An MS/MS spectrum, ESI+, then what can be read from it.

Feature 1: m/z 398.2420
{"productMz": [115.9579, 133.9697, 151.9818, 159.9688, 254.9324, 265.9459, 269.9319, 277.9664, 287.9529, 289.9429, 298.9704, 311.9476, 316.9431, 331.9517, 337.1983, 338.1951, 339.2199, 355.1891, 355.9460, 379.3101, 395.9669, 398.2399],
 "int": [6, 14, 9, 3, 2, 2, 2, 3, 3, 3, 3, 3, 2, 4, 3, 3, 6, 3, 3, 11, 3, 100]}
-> The ion is C21H33N3NaO3+. This ion alone may not settle the call. Eluted at 314 s.

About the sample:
MS platform: maXis
Run type: blank
Dataset: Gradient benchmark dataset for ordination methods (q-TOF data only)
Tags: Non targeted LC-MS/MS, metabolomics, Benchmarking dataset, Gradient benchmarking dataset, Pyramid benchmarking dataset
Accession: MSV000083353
